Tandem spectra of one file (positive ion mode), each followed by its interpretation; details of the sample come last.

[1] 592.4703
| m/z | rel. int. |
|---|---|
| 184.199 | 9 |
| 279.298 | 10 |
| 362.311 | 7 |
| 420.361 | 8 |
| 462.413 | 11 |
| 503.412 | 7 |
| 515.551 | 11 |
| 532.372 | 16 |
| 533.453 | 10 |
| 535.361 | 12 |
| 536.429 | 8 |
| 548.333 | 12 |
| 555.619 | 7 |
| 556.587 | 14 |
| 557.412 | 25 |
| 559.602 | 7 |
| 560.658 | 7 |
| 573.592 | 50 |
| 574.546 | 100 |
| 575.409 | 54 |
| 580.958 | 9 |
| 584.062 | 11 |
Composition C32H67NO6P+; not identified further. A better scan would help confirm this. Much of the strong signal is not assigned to this ion. Elutes at 14.7 min.

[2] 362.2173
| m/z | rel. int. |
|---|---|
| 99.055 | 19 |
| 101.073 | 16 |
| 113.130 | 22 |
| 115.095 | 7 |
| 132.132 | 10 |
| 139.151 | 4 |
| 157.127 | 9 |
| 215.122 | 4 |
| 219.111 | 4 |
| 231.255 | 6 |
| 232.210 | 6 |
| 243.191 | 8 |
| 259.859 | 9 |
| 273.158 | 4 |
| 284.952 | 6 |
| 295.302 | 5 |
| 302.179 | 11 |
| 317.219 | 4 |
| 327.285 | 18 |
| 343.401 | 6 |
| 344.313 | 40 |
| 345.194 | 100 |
Composition C17H32NO7+; not identified further. A better scan would help confirm this. Much of the strong signal is not assigned to this ion. Elutes at 15.8 min.

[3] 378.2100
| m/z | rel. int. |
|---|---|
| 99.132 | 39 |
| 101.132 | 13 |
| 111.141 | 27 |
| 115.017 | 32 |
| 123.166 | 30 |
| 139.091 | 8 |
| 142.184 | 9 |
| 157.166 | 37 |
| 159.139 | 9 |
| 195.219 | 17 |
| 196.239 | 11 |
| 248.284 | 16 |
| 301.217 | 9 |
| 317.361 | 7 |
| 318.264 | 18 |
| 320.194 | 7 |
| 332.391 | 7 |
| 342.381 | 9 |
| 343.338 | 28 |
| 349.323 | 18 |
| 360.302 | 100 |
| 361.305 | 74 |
Small ions: 101.132 C7H17+. No formula scored well. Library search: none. Elutes at 16.0 min.

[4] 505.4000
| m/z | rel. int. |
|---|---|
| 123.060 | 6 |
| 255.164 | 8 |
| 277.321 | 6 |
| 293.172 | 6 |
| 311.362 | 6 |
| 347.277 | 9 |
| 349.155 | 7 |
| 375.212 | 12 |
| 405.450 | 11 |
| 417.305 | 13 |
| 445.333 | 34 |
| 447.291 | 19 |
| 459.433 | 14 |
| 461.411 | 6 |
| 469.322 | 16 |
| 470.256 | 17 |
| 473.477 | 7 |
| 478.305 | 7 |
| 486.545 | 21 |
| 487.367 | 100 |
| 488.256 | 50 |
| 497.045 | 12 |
Best ion formula, uncertain: C30H53N2O4+. A better scan would help confirm this. Elutes at 15.6 min.

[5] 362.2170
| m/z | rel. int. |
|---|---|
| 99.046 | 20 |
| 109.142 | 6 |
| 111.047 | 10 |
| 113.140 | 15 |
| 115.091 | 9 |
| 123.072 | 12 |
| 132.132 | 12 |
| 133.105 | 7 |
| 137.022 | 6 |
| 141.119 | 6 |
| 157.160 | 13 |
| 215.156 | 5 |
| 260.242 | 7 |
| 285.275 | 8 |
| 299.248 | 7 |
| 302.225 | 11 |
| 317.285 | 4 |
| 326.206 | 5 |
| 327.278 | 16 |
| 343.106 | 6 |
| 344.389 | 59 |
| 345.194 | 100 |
Composition C17H32NO7+; not identified further. A better scan would help confirm this. Much of the strong signal is not assigned to this ion. Elutes at 14.7 min.

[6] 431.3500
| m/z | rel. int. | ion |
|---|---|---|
| 149.096 | 8 | C10H13O+ |
| 151.075 | 7 | C9H11O2+ |
| 163.112 | 10 | C11H15O+ |
| 164.115 | 6 |  |
| 165.091 | 100 | C10H13O2+ |
| 166.095 | 49 |  |
| 167.071 | 36 | C9H11O3+ |
| 175.112 | 6 | C12H15O+ |
| 177.091 | 10 | C11H13O2+ |
| 191.107 | 12 | C12H15O2+ |
| 192.111 | 7 |  |
| 193.086 | 6 | C11H13O3+ |
| 205.123 | 12 | C13H17O2+ |
| 206.126 | 11 |  |
| 207.102 | 7 | C12H15O3+ |
| 219.138 | 8 | C14H19O2+ |
| 220.142 | 9 |  |
| 311.295 | 35 | C20H39O2+ |
| 312.298 | 6 |  |
| 402.346 | 10 |  |
| 412.367 | 5 |  |
| 431.344 | 18 |  |
Best ion formula, uncertain: C28H47O3+. A better scan would help confirm this. Elutes at 15.9 min.
Ranked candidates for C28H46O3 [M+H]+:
CC(=CCC1=C(O)C(C)=C(C)C(=O)C1=O)CCCC(C)CCCC(C)CCCC(C)C, p=0.16
CC1=C(C)C2=C(CCC(C)(CCCC(C)CCCC(C)CCCC(C)C)O2)C(=O)C1=O, p=0.12
something else, p=0.72

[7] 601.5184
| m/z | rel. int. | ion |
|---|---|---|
| 93.070 | 13 | C7H9+ |
| 95.085 | 46 | C7H11+ |
| 97.101 | 14 | C7H13+ |
| 107.086 | 12 | C8H11+ |
| 109.101 | 31 | C8H13+ |
| 111.117 | 8 | C8H15+ |
| 119.086 | 5 | C9H11+ |
| 121.101 | 26 | C9H13+ |
| 123.117 | 19 | C9H15+ |
| 133.101 | 8 | C10H13+ |
| 135.117 | 22 | C10H15+ |
| 137.133 | 9 | C10H17+ |
| 147.117 | 7 | C11H15+ |
| 149.133 | 12 | C11H17+ |
| 151.148 | 6 | C11H19+ |
| 161.133 | 6 | C12H17+ |
| 163.148 | 10 | C12H19+ |
| 175.148 | 6 | C13H19+ |
| 247.242 | 8 | C18H31+ |
| 263.238 | 15 | C18H31O+ |
| 265.253 | 19 | C18H33O+ |
| 601.520 | 100 | C39H69O4+ (precursor) |
Ion C39H69O4+, likely [M+H-H2O]+ of C39H70O5; structure open. Elutes at 15.7 min.

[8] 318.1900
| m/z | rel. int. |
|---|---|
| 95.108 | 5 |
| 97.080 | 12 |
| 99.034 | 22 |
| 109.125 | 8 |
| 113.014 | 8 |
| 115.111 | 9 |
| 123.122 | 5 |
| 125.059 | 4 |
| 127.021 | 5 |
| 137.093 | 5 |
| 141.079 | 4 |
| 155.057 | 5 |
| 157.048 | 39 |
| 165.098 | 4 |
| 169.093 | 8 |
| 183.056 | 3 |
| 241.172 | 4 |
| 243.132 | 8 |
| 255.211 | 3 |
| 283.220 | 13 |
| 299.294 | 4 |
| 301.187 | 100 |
Composition C15H28NO6+; not identified further. A better scan would help confirm this. Elutes at 15.1 min.

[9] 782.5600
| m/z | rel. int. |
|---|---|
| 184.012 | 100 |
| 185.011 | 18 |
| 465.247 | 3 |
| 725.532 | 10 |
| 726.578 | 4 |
Best ion formula, uncertain: C44H79NO8P+. What was isolated is the M+2 isotope of that ion. Elutes at 16.1 min.

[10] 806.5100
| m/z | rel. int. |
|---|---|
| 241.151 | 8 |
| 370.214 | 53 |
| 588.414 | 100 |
Ion C48H69N3NaO6+, likely [M+Na]+ of C48H69N3O6; structure open. A better scan would help confirm this. Elutes at 14.5 min.
Ranked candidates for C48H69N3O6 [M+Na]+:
Irganox 3114, CC(C)(C)c1cc(Cn2c(=O)n(Cc3cc(C(C)(C)C)c(O)c(C(C)(C)C)c3)c(=O)n(Cc3cc(C(C)(C)C)c(O)c(C(C)(C)C)c3)c2=O)cc(C(C)(C)C)c1O, p=0.28
something else, p=0.72

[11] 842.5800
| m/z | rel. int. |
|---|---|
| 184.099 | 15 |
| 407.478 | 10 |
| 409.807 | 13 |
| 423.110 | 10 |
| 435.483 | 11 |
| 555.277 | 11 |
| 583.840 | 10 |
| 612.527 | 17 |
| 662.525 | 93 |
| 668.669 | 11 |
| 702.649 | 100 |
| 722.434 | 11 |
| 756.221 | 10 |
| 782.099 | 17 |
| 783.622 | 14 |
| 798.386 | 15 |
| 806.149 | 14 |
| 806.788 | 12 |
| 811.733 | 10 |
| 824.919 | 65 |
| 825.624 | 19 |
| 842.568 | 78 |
Best ion formula, uncertain: C50H76N5O6+. This ion alone may not settle the call. Much of the strong signal is not assigned to this ion. Elutes at 14.5 min.

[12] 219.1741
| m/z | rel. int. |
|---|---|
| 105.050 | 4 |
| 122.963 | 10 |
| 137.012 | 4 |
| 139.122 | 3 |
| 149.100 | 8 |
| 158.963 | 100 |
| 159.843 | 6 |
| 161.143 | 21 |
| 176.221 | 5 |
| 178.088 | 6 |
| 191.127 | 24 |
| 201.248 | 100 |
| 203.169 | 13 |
Best ion formula, uncertain: C15H23O+. A better scan would help confirm this. Much of the strong signal is not assigned to this ion. Elutes at 14.6 min.

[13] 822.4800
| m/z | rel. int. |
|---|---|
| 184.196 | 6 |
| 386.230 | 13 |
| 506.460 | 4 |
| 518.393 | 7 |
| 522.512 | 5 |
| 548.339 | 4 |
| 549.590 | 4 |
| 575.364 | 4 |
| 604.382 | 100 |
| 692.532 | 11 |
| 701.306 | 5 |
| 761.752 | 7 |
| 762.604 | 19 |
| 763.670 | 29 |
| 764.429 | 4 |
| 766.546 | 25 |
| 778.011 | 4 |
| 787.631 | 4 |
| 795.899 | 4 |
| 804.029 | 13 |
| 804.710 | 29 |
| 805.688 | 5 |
Best ion formula, uncertain: C48H69KN3O6+. This ion alone may not settle the call. Elutes at 14.5 min.

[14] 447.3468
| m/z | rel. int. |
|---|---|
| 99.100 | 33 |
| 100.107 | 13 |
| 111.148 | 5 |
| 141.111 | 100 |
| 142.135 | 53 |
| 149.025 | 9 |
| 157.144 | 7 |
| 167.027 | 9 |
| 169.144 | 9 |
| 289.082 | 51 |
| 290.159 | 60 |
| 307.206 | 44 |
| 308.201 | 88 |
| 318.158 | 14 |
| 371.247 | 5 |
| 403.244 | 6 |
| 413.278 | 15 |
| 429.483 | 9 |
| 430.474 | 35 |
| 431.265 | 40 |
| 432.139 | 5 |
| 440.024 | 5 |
Best ion formula, uncertain: C28H47O4+. A better scan would help confirm this. Much of the strong signal is not assigned to this ion. Elutes at 15.1 min.

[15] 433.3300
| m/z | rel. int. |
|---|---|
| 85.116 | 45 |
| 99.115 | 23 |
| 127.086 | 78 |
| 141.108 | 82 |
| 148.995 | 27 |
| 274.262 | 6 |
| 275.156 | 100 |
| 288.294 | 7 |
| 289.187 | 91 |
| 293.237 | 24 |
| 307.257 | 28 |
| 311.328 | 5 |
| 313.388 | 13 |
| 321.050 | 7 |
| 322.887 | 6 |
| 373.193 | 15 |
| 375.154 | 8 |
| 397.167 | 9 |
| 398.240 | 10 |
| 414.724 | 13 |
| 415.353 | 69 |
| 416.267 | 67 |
Best ion formula, uncertain: C27H45O4+. A better scan would help confirm this. Much of the strong signal is not assigned to this ion. Elutes at 14.9 min.

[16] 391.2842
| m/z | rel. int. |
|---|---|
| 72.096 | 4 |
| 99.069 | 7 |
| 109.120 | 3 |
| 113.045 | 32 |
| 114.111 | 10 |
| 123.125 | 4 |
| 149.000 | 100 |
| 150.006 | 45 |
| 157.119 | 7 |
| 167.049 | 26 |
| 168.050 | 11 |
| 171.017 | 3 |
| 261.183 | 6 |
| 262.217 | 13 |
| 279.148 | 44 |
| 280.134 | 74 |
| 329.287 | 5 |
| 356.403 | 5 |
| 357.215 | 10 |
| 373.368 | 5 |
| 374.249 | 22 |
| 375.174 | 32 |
Best ion formula, uncertain: C24H39O4+. A better scan would help confirm this. Much of the strong signal is not assigned to this ion. Elutes at 15.0 min.

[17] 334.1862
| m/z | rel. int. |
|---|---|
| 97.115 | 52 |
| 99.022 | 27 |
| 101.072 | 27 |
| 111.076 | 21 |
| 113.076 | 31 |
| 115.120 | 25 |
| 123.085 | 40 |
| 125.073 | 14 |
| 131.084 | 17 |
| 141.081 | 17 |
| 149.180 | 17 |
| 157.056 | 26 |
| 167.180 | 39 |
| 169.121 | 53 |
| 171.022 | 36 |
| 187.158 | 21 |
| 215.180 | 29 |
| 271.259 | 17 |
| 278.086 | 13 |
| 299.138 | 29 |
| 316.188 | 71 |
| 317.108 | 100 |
Best ion formula, uncertain: C15H28NO7+. A better scan would help confirm this. Much of the strong signal is not assigned to this ion. Elutes at 15.6 min.

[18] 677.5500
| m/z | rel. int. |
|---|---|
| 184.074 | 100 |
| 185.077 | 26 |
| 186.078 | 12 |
Reads as inorganic or metal-containing ion. A better scan would help confirm this. Elutes at 15.9 min.

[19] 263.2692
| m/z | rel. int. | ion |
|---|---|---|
| 104.992 | 9 |  |
| 132.138 | 100 | C7H18NO+ |
| 245.154 | 3 |  |
Best ion formula, uncertain: C14H35N2O2+. Elutes at 15.7 min.

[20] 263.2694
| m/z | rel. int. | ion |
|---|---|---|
| 104.992 | 9 |  |
| 132.138 | 100 | C7H18NO+ |
| 245.154 | 3 |  |
Best ion formula, uncertain: C14H35N2O2+. Elutes at 14.7 min.

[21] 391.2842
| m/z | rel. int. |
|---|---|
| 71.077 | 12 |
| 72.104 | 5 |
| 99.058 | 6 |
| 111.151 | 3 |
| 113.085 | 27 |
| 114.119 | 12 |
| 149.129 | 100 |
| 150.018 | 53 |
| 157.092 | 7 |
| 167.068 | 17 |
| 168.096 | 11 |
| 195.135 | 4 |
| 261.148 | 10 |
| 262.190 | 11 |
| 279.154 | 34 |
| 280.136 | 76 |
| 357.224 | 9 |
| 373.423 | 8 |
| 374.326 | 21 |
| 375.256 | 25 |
Best ion formula, uncertain: C24H39O4+. Much of the strong signal is not assigned to this ion. Elutes at 15.5 min.

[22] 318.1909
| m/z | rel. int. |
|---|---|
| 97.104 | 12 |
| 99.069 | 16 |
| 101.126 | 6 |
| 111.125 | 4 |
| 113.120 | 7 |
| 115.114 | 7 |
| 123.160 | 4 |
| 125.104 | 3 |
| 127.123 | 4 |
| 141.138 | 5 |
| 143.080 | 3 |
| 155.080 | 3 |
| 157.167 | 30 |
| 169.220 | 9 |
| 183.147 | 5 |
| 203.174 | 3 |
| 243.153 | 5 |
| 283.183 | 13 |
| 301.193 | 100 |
Composition C15H28NO6+; not identified further. A better scan would help confirm this. Much of the strong signal is not assigned to this ion. Elutes at 15.6 min.

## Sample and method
Source: Homo sapiens
Mass spectrometer: LTQ Velos ETD
Method: LC-MS/MS lipidomics, positive mode
Material: blood plasma
Project: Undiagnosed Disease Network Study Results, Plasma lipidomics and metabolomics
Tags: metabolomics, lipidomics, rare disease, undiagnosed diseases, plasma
